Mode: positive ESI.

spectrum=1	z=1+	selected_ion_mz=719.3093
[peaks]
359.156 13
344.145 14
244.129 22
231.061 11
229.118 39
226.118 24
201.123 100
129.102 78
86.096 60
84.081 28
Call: Likely formula C29H46N6O15 ([M+H]+, ion C29H47N6O15+). (p = 0.78). Retention time: 3.0 min.
Peak assignments: 344.145 C14H22N3O7+ | 244.129 C10H18N3O4+ | 231.061 C8H11N2O6+ | 229.118 C10H17N2O4+ | 226.118 C10H16N3O3+ | 201.123 C9H17N2O3+ | 129.102 C6H13N2O+ | 86.096 C5H12N+ | 84.081 C5H10N+
Candidates for C29H46N6O15 [M+H]+, with the chance of each: CCC(C)C(NC(=O)C(CC(=O)O)NC(=O)C(CC(C)C)NC(=O)C(CC(=O)O)NC(=O)C(N)CC(=O)O)C(=O)NC(CCC(=O)O)C(=O)O (in silico) (0.09) | CC(C)CC(N)C(=O)NC(CC(=O)O)C(=O)NC(CC(=O)O)C(=O)NC(C(=O)NC(CCC(=O)O)C(=O)NC(CCC(=O)O)C(=O)O)C(C)C (0.09) | CCC(C)C(NC(=O)C(CC(=O)O)NC(=O)C(CC(C(=O)O)C(=O)O)NC(C)=O)C(=O)NC(CCCCN)C(=O)NC(CCC(=O)O)C(=O)O (in silico) (0.05) | something else (0.77)

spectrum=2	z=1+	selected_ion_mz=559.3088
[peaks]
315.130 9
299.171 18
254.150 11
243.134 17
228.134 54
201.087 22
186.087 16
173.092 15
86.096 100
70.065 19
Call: Tentative composition C24H43N6O9+. (p = 0.64). Retention time: 3.1 min.
Peak assignments: 315.130 C12H19N4O6+ | 299.171 C13H23N4O4+ | 254.150 C12H20N3O3+ | 243.134 C11H19N2O4+ | 228.134 C10H18N3O3+ | 201.087 C8H13N2O4+ | 186.087 C7H12N3O3+ | 173.092 C7H13N2O3+ | 86.096 C5H12N+ | 70.065 C4H8N+

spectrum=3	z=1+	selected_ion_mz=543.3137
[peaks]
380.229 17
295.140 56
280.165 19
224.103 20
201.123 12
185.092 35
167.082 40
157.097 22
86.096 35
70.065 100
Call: Tentative composition C24H43N6O8+. This scan alone may not settle the call. (p = 0.75). Retention time: 3.1 min.
Peak assignments: 380.229 C18H30N5O4+ loss of C6H13NO4 | 295.140 C13H19N4O4+ | 280.165 C14H22N3O3+ | 224.103 C10H14N3O3+ | 201.123 C9H17N2O3+ | 185.092 C8H13N2O3+ | 167.082 C8H11N2O2+ | 157.097 C7H13N2O2+ | 86.096 C5H12N+ | 70.065 C4H8N+

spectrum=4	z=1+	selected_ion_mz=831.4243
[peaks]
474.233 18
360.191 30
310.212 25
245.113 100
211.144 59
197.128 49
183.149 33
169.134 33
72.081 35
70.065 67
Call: Fragments with one fitting formula: 169.134 C9H17N2O+, 72.081 C4H10N+, 70.065 C4H8N+. Often a marker: 70.065 (proline immonium); isomers are possible. Retention time: 3.1 min.

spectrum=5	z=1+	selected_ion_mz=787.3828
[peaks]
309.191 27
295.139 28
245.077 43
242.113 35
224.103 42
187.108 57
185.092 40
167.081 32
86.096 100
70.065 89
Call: Fragments with one fitting formula: 167.081 C8H11N2O2+, 86.096 C5H12N+, 70.065 C4H8N+. Often a marker: 86.096 (leucine or isoleucine immonium), 70.065 (proline immonium); isomers are possible. Retention time: 3.1 min.

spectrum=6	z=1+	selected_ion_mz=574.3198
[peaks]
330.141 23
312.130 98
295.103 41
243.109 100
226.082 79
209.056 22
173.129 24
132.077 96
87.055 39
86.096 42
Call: Tentative formulas, best first: C24H44N7O9+, score 0.16. Fragments with one fitting formula: 173.129 C8H17N2O2+, 87.055 C3H7N2O+, 86.096 C5H12N+. Retention time: 3.1 min.

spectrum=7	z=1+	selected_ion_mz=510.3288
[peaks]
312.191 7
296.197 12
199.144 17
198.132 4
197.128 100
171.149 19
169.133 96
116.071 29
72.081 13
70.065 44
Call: Likely CC(C)C(N)C(=O)NC(C(=O)N1CCCC1C(=O)NC(C(=O)N1CCCC1C(=O)O)C(C)C)C(C)C or a close isomer (C25H43N5O6, [M+H]+). Class: Polypeptides. (p = 0.72). Retention time: 3.2 min.
Peak assignments: 312.191 C15H26N3O4+ loss of C10H18N2O2 | 296.197 C15H26N3O3+ | 199.144 C10H19N2O2+ | 197.128 C10H17N2O2+ | 171.149 C9H19N2O+ | 169.133 C9H17N2O+ | 116.071 C5H10NO2+ | 72.081 C4H10N+ | 70.065 C4H8N+
Candidates for C25H43N5O6 [M+H]+, with the chance of each: CC(C)C(N)C(=O)NC(C(=O)N1CCCC1C(=O)NC(C(=O)N1CCCC1C(=O)O)C(C)C)C(C)C (0.72) | something else (0.28)

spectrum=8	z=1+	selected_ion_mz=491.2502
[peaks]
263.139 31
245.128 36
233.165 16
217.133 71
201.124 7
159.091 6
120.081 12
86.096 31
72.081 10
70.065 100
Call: Tentative composition C24H35N4O7+. (p = 0.67). Retention time: 3.2 min.
Peak assignments: 263.139 C14H19N2O3+ | 245.128 C14H17N2O2+ | 233.165 C14H21N2O+ | 217.133 C13H17N2O+ | 201.124 C9H17N2O3+ | 159.091 C10H11N2+ | 120.081 C8H10N+ | 86.096 C5H12N+ | 72.081 C4H10N+ | 70.065 C4H8N+

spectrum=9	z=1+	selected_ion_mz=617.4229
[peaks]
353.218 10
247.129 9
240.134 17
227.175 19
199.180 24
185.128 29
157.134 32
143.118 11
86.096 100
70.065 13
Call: Tentative formulas, best first: C29H57N6O8+, score 0.75. If right, neutral C29H56N6O8, [M+H]+. Under C29H57N6O8+: peaks explained: 247.129 C10H19N2O5+, 240.134 C11H18N3O3+, 227.175 C12H23N2O2+, 199.180 C11H23N2O+, 185.128 C9H17N2O2+, 157.134 C8H17N2O+, 143.118 C7H15N2O+, 86.096 C5H12N+, 70.065 C4H8N+. Retention time: 3.2 min.

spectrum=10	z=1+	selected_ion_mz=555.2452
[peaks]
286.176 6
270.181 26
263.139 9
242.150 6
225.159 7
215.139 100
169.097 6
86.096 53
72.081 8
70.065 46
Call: Tentative composition C28H35N4O8+. (p = 0.57). Retention time: 3.3 min.
Peak assignments: 286.176 C13H24N3O4+ | 270.181 C13H24N3O3+ | 263.139 C14H19N2O3+ | 242.150 C11H20N3O3+ | 225.159 C12H21N2O2+ | 215.139 C10H19N2O3+ | 169.097 C8H13N2O2+ | 86.096 C5H12N+ | 72.081 C4H10N+ | 70.065 C4H8N+

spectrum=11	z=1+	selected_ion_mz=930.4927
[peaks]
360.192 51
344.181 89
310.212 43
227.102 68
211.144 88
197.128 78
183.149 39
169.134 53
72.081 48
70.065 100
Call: Fragments with one fitting formula: 169.134 C9H17N2O+, 72.081 C4H10N+, 70.065 C4H8N+. Often a marker: 70.065 (proline immonium); isomers are possible. Retention time: 3.3 min.

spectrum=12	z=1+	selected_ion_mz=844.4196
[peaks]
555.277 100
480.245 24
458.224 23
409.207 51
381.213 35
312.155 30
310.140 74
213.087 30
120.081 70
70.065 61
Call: Fragments with one fitting formula: 120.081 C8H10N+, 70.065 C4H8N+. Often a marker: 120.081 (phenylalanine immonium), 70.065 (proline immonium); isomers are possible. Retention time: 3.4 min.

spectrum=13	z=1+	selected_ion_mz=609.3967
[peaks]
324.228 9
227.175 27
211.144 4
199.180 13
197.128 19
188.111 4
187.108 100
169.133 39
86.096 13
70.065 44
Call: Tentatively CCC(C)C(N)C(=O)NC(CC(C)C)C(=O)N1CCCC1C(=O)NC(C(=O)N1CCCC1C(=O)NC(C)C(=O)O)C(C)C or a related isomer (C30H52N6O7, [M+H]+). Class: Polypeptides. (p = 0.52). Retention time: 3.4 min.
Peak assignments: 324.228 C17H30N3O3+ | 227.175 C12H23N2O2+ | 211.144 C11H19N2O2+ | 199.180 C11H23N2O+ | 197.128 C10H17N2O2+ | 187.108 C8H15N2O3+ | 169.133 C9H17N2O+ | 86.096 C5H12N+ | 70.065 C4H8N+
Candidates for C30H52N6O7 [M+H]+, with the chance of each: CCC(C)C(N)C(=O)NC(CC(C)C)C(=O)N1CCCC1C(=O)NC(C(=O)N1CCCC1C(=O)NC(C)C(=O)O)C(C)C (0.18) | CC(C)CC(N)C(=O)NC(CC(C)C)C(=O)N1CCCC1C(=O)NC(C(=O)N1CCCC1C(=O)NC(C)C(=O)O)C(C)C (in silico) (0.03) | something else (0.79)

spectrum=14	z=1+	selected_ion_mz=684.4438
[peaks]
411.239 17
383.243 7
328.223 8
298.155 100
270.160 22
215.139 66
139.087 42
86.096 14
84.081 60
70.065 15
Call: Tentative formulas, best first: C35H62N3O10+, score 0.33. Fragments with one fitting formula: 139.087 C7H11N2O+, 86.096 C5H12N+, 84.081 C5H10N+, 70.065 C4H8N+. Often a marker: 84.081 (lysine or pipecolate immonium), 70.065 (proline immonium); isomers are possible. Retention time: 3.4 min.

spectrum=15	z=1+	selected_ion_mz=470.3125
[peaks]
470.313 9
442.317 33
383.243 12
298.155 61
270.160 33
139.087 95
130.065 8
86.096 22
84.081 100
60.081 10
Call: Tentative formulas, best first: C26H40N5O3+, score 0.32. Neutral losses: CO to 442.317. Fragments with one fitting formula: 139.087 C7H11N2O+, 130.065 C9H8N+, 86.096 C5H12N+, 84.081 C5H10N+, 60.081 C3H10N+. Often a marker: 86.096 (leucine or isoleucine immonium), 84.081 (lysine or pipecolate immonium); isomers are possible. Retention time: 3.4 min.

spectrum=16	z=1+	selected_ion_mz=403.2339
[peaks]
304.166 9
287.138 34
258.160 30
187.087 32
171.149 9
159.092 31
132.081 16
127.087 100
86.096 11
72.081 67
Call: Tentatively CC(C)C(N)C(=O)NC(Cc1c[nH]c2ccccc12)C(=O)NC(C(=O)O)C(C)C or a related isomer (C21H30N4O4, [M+H]+). Class: Carboxylic acids and derivatives. (p = 0.50). Retention time: 3.4 min.
Peak assignments: 304.166 C16H22N3O3+ loss of C5H9NO | 287.138 C16H19N2O3+ loss of C5H12N2O | 258.160 C15H20N3O+ loss of C6H11NO3 | 187.087 C11H11N2O+ | 171.149 C9H19N2O+ | 159.092 C10H11N2+ | 132.081 C9H10N+ | 127.087 C6H11N2O+ | 86.096 C5H12N+ | 72.081 C4H10N+
Candidates for C21H30N4O4 [M+H]+, with the chance of each: CC(C)C(N)C(=O)NC(Cc1c[nH]c2ccccc12)C(=O)NC(C(=O)O)C(C)C (0.50) | something else (0.50)

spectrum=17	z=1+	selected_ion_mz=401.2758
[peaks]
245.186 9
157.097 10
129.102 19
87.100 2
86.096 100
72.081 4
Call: Likely formula C19H36N4O5 ([M+H]+, ion C19H37N4O5+). (p = 0.89). Retention time: 3.4 min.
Peak assignments: 245.186 C12H25N2O3+ loss of C7H12N2O2 | 157.097 C7H13N2O2+ | 129.102 C6H13N2O+ | 86.096 C5H12N+

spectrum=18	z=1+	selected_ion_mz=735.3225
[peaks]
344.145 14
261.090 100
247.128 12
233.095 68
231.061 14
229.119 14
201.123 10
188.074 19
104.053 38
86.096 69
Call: Tentative composition C30H51N6O13S+. Class: Carboxylic acids and derivatives. (p = 0.77). Retention time: 3.4 min.
Peak assignments: 344.145 C14H22N3O7+ | 247.128 C10H19N2O5+ | 231.061 C8H11N2O6+ | 229.119 C10H17N2O4+ | 201.123 C9H17N2O3+ | 188.074 C8H14NO2S+ | 104.053 C4H10NS+ | 86.096 C5H12N+

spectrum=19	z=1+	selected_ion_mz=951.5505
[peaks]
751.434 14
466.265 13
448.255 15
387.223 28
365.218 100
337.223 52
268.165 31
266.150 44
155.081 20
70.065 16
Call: Fragments with one fitting formula: 155.081 C7H11N2O2+, 70.065 C4H8N+. Often a marker: 70.065 (proline immonium); isomers are possible. Retention time: 3.5 min.

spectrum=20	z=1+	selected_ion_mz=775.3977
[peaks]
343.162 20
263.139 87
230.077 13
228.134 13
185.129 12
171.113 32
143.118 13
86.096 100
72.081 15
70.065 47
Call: Fragments with one fitting formula: 171.113 C8H15N2O2+, 143.118 C7H15N2O+, 86.096 C5H12N+, 72.081 C4H10N+, 70.065 C4H8N+. Often a marker: 86.096 (leucine or isoleucine immonium), 70.065 (proline immonium); isomers are possible. Retention time: 3.5 min.

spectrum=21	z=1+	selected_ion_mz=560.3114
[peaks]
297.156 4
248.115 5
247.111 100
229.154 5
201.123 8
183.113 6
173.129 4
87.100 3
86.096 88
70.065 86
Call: Tentative composition C25H46N5O7S+. (p = 0.80). Retention time: 3.6 min.
Peak assignments: 297.156 C13H21N4O4+ | 229.154 C11H21N2O3+ | 201.123 C9H17N2O3+ | 183.113 C9H15N2O2+ | 173.129 C8H17N2O2+ | 86.096 C5H12N+ | 70.065 C4H8N+

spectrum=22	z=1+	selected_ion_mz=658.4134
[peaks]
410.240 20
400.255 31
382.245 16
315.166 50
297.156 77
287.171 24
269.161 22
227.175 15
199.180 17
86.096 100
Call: Likely formula C30H55N7O9 ([M+H]+, ion C30H56N7O9+). (p = 0.76). Retention time: 3.6 min.
Peak assignments: 315.166 C13H23N4O5+ | 297.156 C13H21N4O4+ | 287.171 C12H23N4O4+ | 269.161 C12H21N4O3+ | 227.175 C12H23N2O2+ | 199.180 C11H23N2O+ | 86.096 C5H12N+
Candidates for C30H55N7O9 [M+H]+, with the chance of each: CC(C)CC(N)C(=O)NC(CC(C)C)C(=O)NC(CO)C(=O)NCC(=O)NC(C(=O)NC(CC(C)C)C(=O)NCC(=O)O)C(C)C (0.32) | CCC(C)C(NC(=O)C(CO)NC(=O)C(N)CC(N)=O)C(=O)NC(CC(C)C)C(=O)NC(C(=O)NC(C(=O)O)C(C)C)C(C)CC (in silico) (0.04) | something else (0.64)

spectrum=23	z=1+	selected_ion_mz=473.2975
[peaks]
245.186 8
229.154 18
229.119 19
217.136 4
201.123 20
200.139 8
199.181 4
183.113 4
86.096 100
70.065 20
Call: Tentative composition C22H41N4O7+. This scan alone may not settle the call. (p = 0.77). Retention time: 3.7 min.
Peak assignments: 245.186 C12H25N2O3+ | 229.154 C11H21N2O3+ | 229.119 C10H17N2O4+ | 201.123 C9H17N2O3+ | 200.139 C9H18N3O2+ | 199.181 C11H23N2O+ | 183.113 C9H15N2O2+ | 86.096 C5H12N+ | 70.065 C4H8N+

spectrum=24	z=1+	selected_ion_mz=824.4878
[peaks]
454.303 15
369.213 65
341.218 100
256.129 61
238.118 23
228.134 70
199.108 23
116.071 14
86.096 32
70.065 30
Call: Fragments with one fitting formula: 116.071 C5H10NO2+, 86.096 C5H12N+, 70.065 C4H8N+. Often a marker: 86.096 (leucine or isoleucine immonium), 70.065 (proline immonium); isomers are possible. Retention time: 3.7 min.

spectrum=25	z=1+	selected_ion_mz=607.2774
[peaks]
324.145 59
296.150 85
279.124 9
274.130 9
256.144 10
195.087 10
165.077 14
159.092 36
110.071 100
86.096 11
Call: Likely formula C33H34N8O4 ([M+H]+, ion C33H35N8O4+). (p = 0.75). Retention time: 3.7 min.
Peak assignments: 324.145 C17H18N5O2+ | 296.150 C16H18N5O+ | 279.124 C16H15N4O+ | 274.130 C13H16N5O2+ | 256.144 C15H18N3O+ | 195.087 C8H11N4O2+ | 165.077 C7H9N4O+ | 159.092 C10H11N2+ | 110.071 C5H8N3+ | 86.096 C5H12N+

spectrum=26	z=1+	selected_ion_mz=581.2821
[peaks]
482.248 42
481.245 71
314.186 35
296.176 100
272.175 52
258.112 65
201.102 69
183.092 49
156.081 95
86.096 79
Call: Tentative formulas, best first: C27H41N4O10+, score 0.14. Fragments with one fitting formula: 156.081 C11H10N+, 86.096 C5H12N+. Retention time: 3.7 min.

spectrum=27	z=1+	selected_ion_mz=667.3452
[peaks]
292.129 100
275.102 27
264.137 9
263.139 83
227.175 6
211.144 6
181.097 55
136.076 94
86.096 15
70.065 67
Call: Likely formula C34H46N6O8 ([M+H]+, ion C34H47N6O8+). (p = 0.80). Retention time: 3.7 min.
Peak assignments: 292.129 C14H18N3O4+ | 275.102 C14H15N2O4+ | 263.139 C14H19N2O3+ | 227.175 C12H23N2O2+ | 211.144 C11H19N2O2+ | 181.097 C9H13N2O2+ | 136.076 C8H10NO+ | 86.096 C5H12N+ | 70.065 C4H8N+
Candidates for C34H46N6O8 [M+H]+, with the chance of each: CC(C)CC(NC(=O)C(Cc1ccc(O)cc1)NC(=O)C(N)CCC(N)=O)C(=O)N1CCCC1C(=O)NC(Cc1ccccc1)C(=O)O (in silico) (0.11) | something else (0.89)

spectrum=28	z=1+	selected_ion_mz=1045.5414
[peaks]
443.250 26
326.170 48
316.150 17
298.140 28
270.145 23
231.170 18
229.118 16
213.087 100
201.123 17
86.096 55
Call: Fragments with one fitting formula: 86.096 C5H12N+. Often a marker: 86.096 (leucine or isoleucine immonium); isomers are possible. Retention time: 3.7 min.

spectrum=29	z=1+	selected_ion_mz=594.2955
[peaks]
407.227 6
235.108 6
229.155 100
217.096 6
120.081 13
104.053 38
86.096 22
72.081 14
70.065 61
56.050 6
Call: Tentative composition C28H44N5O7S+. (p = 0.75). Retention time: 3.8 min.
Peak assignments: 235.108 C12H15N2O3+ | 229.155 C11H21N2O3+ | 120.081 C8H10N+ | 104.053 C4H10NS+ | 86.096 C5H12N+ | 72.081 C4H10N+ | 70.065 C4H8N+ | 56.050 C3H6N+
Candidates for C28H43N5O7S [M+H]+, with the chance of each: CSCCC(NC(=O)C1CCCN1C(=O)C(N)CC(C)C)C(=O)NC(Cc1ccccc1)C(=O)NC(CO)C(=O)O (0.04) | CCC(C)C(NC(=O)C1CCCN1C(=O)C(CCSC)NC(=O)C(Cc1ccc(O)cc1)NC(=O)C(C)N)C(=O)O (in silico) (0.03) | CCC(C)C(NC(=O)C1CCCN1C(=O)C(NC(=O)C(Cc1ccc(O)cc1)NC(=O)C(N)CS)C(C)C)C(=O)O (in silico) (0.03) | something else (0.90)

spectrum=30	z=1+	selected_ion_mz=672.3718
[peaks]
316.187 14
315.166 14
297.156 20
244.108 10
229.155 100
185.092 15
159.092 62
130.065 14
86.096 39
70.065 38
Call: Likely formula C33H49N7O8 ([M+H]+, ion C33H50N7O8+). (p = 0.80). Retention time: 3.8 min.
Peak assignments: 316.187 C14H26N3O5+ | 315.166 C13H23N4O5+ | 297.156 C13H21N4O4+ | 244.108 C13H14N3O2+ | 229.155 C11H21N2O3+ | 185.092 C8H13N2O3+ | 159.092 C10H11N2+ | 130.065 C9H8N+ | 86.096 C5H12N+ | 70.065 C4H8N+
Candidates for C33H49N7O8 [M+H]+, with the chance of each: CCC(C)C(N)C(=O)NCC(=O)NC(Cc1c[nH]c2ccccc12)C(=O)NC(CO)C(=O)N1CCCC1C(=O)NC(CC(C)C)C(=O)O (in silico) (0.11) | CC(C)CC(NC(=O)C1CCCN1C(=O)C(C)NC(=O)C(NC(=O)C(CO)NC(=O)C(N)Cc1c[nH]c2ccccc12)C(C)C)C(=O)O (in silico) (0.03) | something else (0.86)

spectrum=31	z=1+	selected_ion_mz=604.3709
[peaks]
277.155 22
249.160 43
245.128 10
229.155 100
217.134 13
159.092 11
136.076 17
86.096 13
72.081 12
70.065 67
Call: Tentatively CCC(C)C(NC(=O)C(N)Cc1ccc(O)cc1)C(=O)NC(C(=O)N1CCCC1C(=O)NC(CC(C)C)C(=O)O)C(C)C or a related isomer (C31H49N5O7, [M+H]+). (p = 0.52). Retention time: 3.9 min.
Peak assignments: 277.155 C15H21N2O3+ | 249.160 C14H21N2O2+ | 245.128 C14H17N2O2+ | 229.155 C11H21N2O3+ | 217.134 C13H17N2O+ | 159.092 C10H11N2+ | 136.076 C8H10NO+ | 86.096 C5H12N+ | 72.081 C4H10N+ | 70.065 C4H8N+
Candidates for C31H49N5O7 [M+H]+, with the chance of each: CCC(C)C(NC(=O)C(N)Cc1ccc(O)cc1)C(=O)NC(C(=O)N1CCCC1C(=O)NC(CC(C)C)C(=O)O)C(C)C (0.10) | something else (0.90)

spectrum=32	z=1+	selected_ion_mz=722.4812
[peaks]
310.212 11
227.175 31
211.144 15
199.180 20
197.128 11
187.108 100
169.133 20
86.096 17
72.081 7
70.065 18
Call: Tentative composition C36H64N7O8+. (p = 0.70). Retention time: 3.9 min.
Peak assignments: 310.212 C16H28N3O3+ | 227.175 C12H23N2O2+ | 211.144 C11H19N2O2+ | 199.180 C11H23N2O+ | 197.128 C10H17N2O2+ | 187.108 C8H15N2O3+ | 169.133 C9H17N2O+ | 86.096 C5H12N+ | 72.081 C4H10N+ | 70.065 C4H8N+

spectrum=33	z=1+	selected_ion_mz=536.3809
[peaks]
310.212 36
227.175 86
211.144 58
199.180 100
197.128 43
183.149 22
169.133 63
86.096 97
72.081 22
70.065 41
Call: Tentative composition C28H50N5O5+. Class: Carboxylic acids and derivatives. (p = 0.84). Retention time: 3.9 min.
Peak assignments: 310.212 C16H28N3O3+ | 227.175 C12H23N2O2+ | 211.144 C11H19N2O2+ | 199.180 C11H23N2O+ | 197.128 C10H17N2O2+ | 183.149 C10H19N2O+ | 169.133 C9H17N2O+ | 86.096 C5H12N+ | 72.081 C4H10N+ | 70.065 C4H8N+

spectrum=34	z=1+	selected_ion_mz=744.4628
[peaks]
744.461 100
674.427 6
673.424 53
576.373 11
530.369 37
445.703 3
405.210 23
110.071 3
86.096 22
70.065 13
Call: Tentative composition C36H63N7NaO8+. (p = 0.54). Retention time: 3.9 min.
Peak assignments: 744.461 C36H63N7NaO8+ (precursor) | 673.424 C33H58N6NaO7+ loss of C3H5NO | 110.071 C5H8N3+ | 86.096 C5H12N+ | 70.065 C4H8N+

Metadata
Species named by the depositors: Mammalia
Acquired on: Q Exactive
Sample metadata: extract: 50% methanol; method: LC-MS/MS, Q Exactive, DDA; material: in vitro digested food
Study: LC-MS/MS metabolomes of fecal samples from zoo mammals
Tags: Feces
Repository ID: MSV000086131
